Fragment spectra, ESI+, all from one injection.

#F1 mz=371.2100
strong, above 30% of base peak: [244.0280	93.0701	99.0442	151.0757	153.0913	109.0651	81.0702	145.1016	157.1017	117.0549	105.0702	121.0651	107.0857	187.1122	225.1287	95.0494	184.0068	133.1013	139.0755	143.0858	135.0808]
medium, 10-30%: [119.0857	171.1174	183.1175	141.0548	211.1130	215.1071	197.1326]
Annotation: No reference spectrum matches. No formula scored well. Low-mass fragments fit 171.1174 C13H15+, 157.1017 C12H13+, 153.0913 C9H13O2+, 151.0757 C9H11O2+, 143.0858 C11H11+, 141.0548 C7H9O3+, 135.0808 C9H11O+, 133.1013 C10H13+, 121.0651 C8H9O+, 119.0857 C9H11+, 117.0549 C5H9O3+, 109.0651 C7H9O+, 107.0857 C8H11+, 105.0702 C8H9+, 99.0442 C5H7O2+, 95.0494 C6H7O+, 93.0701 C7H9+, 81.0702 C6H9+. RT 5.2 min.

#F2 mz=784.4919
strong, above 30% of base peak: [89.0599 [C4H9O2+ (piece *CCOCCO)]	133.0862 [C6H13O3+ (piece *CCOCCOCCO)]]
medium, 10-30%: [87.0443 [C4H7O2+]	177.1125 [C8H17O4+ (piece *CCOCCOCCOCCO)]]
weak, below 10%: [131.0706 [C6H11O3+]	175.0970	221.1390	117.0913	447.3484]
Annotation: Likely HO-PEG17-OH, OCCOCCOCCOCCOCCOCCOCCOCCOCCOCCOCCOCCOCCOCCOCCOCCOCCO (C34H70O18, [M+NH4]+). Likely class: Organooxygen compounds. RT 5.1 min.
Candidates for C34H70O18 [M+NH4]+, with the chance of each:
  HO-PEG17-OH, OCCOCCOCCOCCOCCOCCOCCOCCOCCOCCOCCOCCOCCOCCOCCOCCOCCO (0.87)
  something else (0.13)

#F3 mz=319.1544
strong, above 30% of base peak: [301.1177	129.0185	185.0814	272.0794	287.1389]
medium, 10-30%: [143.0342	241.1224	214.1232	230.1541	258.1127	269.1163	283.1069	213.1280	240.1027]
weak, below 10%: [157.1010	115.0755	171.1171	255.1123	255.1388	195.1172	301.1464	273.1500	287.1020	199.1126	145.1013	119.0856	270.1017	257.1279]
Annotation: Ion formula C18H23O5+; adduct and structure open. RT 5.0 min.

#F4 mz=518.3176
strong, above 30% of base peak: [89.0600 [C4H9O2+]	117.0548 [C5H9O3+]	87.0443 [C4H7O2+]	133.0862 [C6H13O3+]	127.0756 [C7H11O2+]]
medium, 10-30%: [157.0864 [C8H13O3+]	99.0444 [C5H7O2+]	451.2529 [C21H39O10+ loss of CH9NO2]	177.1131 [C8H17O4+]	103.0391 [C4H7O3+]	447.3456	483.2795 [C22H43O11+ loss of H2O + NH3]	201.1121 [C10H17O4+]	111.0440 [C6H7O2+]	131.0707 [C6H11O3+]]
weak, below 10%: [95.0493 [C6H7O+]	161.0811 [C7H13O4+]	125.0600 [C7H9O2+]	143.0708 [C7H11O3+]	113.0602 [C6H9O2+]	139.0757 [C8H11O2+]	155.0704 [C8H11O3+]	147.0661 [C6H11O4+]	97.0651 [C6H9O+]	283.1757 [C12H27O7+]	245.1386 [C12H21O5+]	101.0598 [C5H9O2+]	83.0494 [C5H7O+]]
Annotation: C22H48NO12+; most likely C22H44O12 as [M+NH4]+. No structure assigned. RT 5.0 min.

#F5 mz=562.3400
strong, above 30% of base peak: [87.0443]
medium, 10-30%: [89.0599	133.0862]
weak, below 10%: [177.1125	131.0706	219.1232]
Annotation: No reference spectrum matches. Candidate ion formulas, none certain: C31H48NO8+ (95% of fragment height). Low-mass fragments fit 133.0862 C6H13O3+, 89.0599 C4H9O2+, 87.0443 C4H7O2+. RT 5.1 min.

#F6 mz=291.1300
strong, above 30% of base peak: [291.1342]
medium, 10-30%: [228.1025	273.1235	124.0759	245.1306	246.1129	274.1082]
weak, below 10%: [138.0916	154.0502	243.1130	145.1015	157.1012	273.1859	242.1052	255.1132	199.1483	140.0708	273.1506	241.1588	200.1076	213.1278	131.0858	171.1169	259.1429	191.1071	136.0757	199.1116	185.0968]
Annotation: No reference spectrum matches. No formula scored well. Low-mass fragments fit 154.0502 C7H8NO3+, 140.0708 C7H10NO2+, 138.0916 C8H12NO+, 136.0757 C8H10NO+, 124.0759 C7H10NO+. RT 5.1 min.

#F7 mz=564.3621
strong, above 30% of base peak: [87.0442 [C4H7O2+]	89.0598 [C4H9O2+ (piece *CCOCCO)]]
medium, 10-30%: [113.0598 [C6H9O2+]	133.0860 [C6H13O3+ (piece *CCOCCOCCO)]	131.0704 [C6H11O3+]]
weak, below 10%: [95.0492 [C6H7O+]	177.1124 [C8H17O4+ (piece *CCOCCOCCOCCO)]	157.0862 [C8H13O3+]	117.0911 [C6H13O2+]	175.0967 [C8H15O4+]	219.1230	201.1123]
Annotation: Likely dodecaethylene glycol, OCCOCCOCCOCCOCCOCCOCCOCCOCCOCCOCCOCCO (C24H50O13, [M+NH4]+). Likely class: Organooxygen compounds. RT 5.0 min.
Candidates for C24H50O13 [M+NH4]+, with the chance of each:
  dodecaethylene glycol, OCCOCCOCCOCCOCCOCCOCCOCCOCCOCCOCCOCCO (0.86)
  something else (0.14)

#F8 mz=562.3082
strong, above 30% of base peak: [117.0548 [C5H9O3+]	103.0391 [C4H7O3+]]
medium, 10-30%: [89.0599 [C4H9O2+]	87.0443 [C4H7O2+]	133.0861 [C6H13O3+]	161.0812 [C7H13O4+]]
weak, below 10%: [127.0755 [C7H11O2+]	147.0655 [C6H11O4+]	103.0755 [C5H11O2+]	157.0862	131.0705	177.1130	235.1178	562.3038 [C23H48NO14+ precursor]	191.0915	447.3462	147.1020]
Annotation: Tentatively COC(=O)COCCOCCOCCOCCOCCOCCOCCOCCOCCOCC(=O)O (C23H44O14, [M+NH4]+). Likely class: Carboxylic acids and derivatives. RT 5.1 min.
Candidates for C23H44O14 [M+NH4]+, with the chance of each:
  COC(=O)COCCOCCOCCOCCOCCOCCOCCOCCOCCOCC(=O)O (0.62)
  something else (0.38)

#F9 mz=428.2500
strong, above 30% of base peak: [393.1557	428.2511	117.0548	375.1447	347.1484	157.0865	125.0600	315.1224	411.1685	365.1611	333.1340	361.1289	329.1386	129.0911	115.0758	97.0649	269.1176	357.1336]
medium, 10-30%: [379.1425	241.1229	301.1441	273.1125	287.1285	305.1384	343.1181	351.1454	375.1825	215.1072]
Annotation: C18H38NO10+; most likely C18H34O10 as [M+NH4]+. No structure assigned. Some main peaks are unassigned, so the spectrum may be mixed. RT 5.0 min.

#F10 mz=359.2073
strong, above 30% of base peak: [255.1382 [C17H19O2+]	227.1434 [C16H19O+]	209.1329 [C16H17+]	287.1642 [C18H23O3+ loss of H8O4]	131.0857	213.1276 [C15H17O+]	195.1172 [C15H15+]	147.0806 [C10H11O+]]
medium, 10-30%: [115.0755 [C6H11O2+]	237.1278	159.0807 [C11H11O+]	215.1435 [C15H19O+]	243.1382 [C16H19O2+]	197.1327 [C15H17+]	157.1014 [C12H13+]	225.1279 [C16H17O+]	185.1327 [C14H17+]	269.1539 [C18H21O2+ loss of H10O5]	183.1170 [C14H15+]	177.0913 [C11H13O2+]	273.1486 [C17H21O3+ loss of CH10O4]	143.0857 [C11H11+]	93.0700 [C7H9+]	81.0701 [C6H9+]	105.0700 [C8H9+]	199.1483 [C15H19+]	305.1745 [C18H25O4+ loss of 3 H2O]	245.1537 [C16H21O2+]]
Annotation: Tentative composition C18H31O7+. RT 5.1 min.

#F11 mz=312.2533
strong, above 30% of base peak: [186.1492 [C10H20NO2+]	276.2324 [C18H30NO+ loss of 2 H2O]	294.2429 [C18H32NO2+ loss of H2O]	117.0548 [C5H9O3+]]
medium, 10-30%: [312.2538 [C18H34NO3+ precursor]	168.1386 [C10H18NO+]	231.1385	249.1492	235.0969	280.1174]
weak, below 10%: [277.1434	112.1124 [C7H14N+]	234.1179	259.1329	163.0396	161.0600	295.1541	295.1172	294.1374	262.1082	252.1238	171.1175 [C13H15+]	203.1077	249.1119	138.1282	217.0868	81.0701	220.0972]
Annotation: C18H34NO3+; most likely C18H33NO3 as [M+H]+. No structure assigned. A better scan would help confirm this. RT 5.1 min.

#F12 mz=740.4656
strong, above 30% of base peak: [89.0599 [C4H9O2+ (piece *CCOCCO)]	133.0862 [C6H13O3+ (piece *CCOCCOCCO)]]
medium, 10-30%: [87.0443 [C4H7O2+]	177.1125 [C8H17O4+ (piece *CCOCCOCCOCCO)]]
weak, below 10%: [131.0705 [C6H11O3+]	175.0968	117.0912	221.1386]
Annotation: Likely HO-PEG16-OH, OCCOCCOCCOCCOCCOCCOCCOCCOCCOCCOCCOCCOCCOCCOCCOCCO (C32H66O17, [M+NH4]+). Likely class: Organooxygen compounds. RT 5.0 min.
Candidates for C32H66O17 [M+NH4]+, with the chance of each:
  HO-PEG16-OH, OCCOCCOCCOCCOCCOCCOCCOCCOCCOCCOCCOCCOCCOCCOCCOCCO (0.84)
  something else (0.16)

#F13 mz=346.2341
strong, above 30% of base peak: [116.0708 [C5H10NO2+]	170.1179 [C9H16NO2+]	346.2352 [C16H32N3O5+ precursor]]
medium, 10-30%: [257.1863 [C13H25N2O3+ loss of C3H7NO2]	203.1397 [C9H19N2O3+]	88.0395 [C3H6NO2+]]
weak, below 10%: [311.1115	221.1503 [C9H21N2O4+]	132.1020 [C6H14NO2+]	311.1487	265.1069	293.1019	279.1221	293.1382	297.0962	251.0917	205.0863	233.1173	261.1123	191.1068	297.1326	251.1278	283.1174	265.1389	109.0650	219.1022	233.0822	201.0917]
Annotation: Tentative composition C16H32N3O5+. RT 5.0 min.

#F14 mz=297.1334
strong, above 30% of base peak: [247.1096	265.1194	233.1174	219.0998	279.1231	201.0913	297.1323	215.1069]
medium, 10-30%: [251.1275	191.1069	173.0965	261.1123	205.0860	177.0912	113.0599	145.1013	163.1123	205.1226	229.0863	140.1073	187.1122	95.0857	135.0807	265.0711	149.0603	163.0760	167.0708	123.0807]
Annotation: Probably not a sample metabolite as such: calcium adduct ion, CaC9H25N2O6+. RT 5.1 min.

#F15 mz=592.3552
strong, above 30% of base peak: [117.0548 [C5H9O3+]	89.0599 [C4H9O2+ (piece *CCOCCO)]	133.0862 [C6H13O3+ (piece *CCOCCOCCO)]]
medium, 10-30%: [87.0443 [C4H7O2+]]
weak, below 10%: [161.0812 [C7H13O4+]	177.1124 [C8H17O4+ (piece *CCOCCOCCOCCO)]	113.0599 [C6H9O2+]	131.0705 [C6H11O3+]	175.0970	117.0911	447.3454	103.0392]
Annotation: Likely COC(=O)COCCOCCOCCOCCOCCOCCOCCOCCOCCOCCOCCO (C25H50O14, [M+NH4]+). Likely class: Carboxylic acids and derivatives. RT 5.0 min.
Candidates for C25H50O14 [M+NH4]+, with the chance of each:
  COC(=O)COCCOCCOCCOCCOCCOCCOCCOCCOCCOCCOCCO (0.73)
  something else (0.27)

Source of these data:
Source given for the study: environmental samples
Mass spectrometer: Q Exactive
Run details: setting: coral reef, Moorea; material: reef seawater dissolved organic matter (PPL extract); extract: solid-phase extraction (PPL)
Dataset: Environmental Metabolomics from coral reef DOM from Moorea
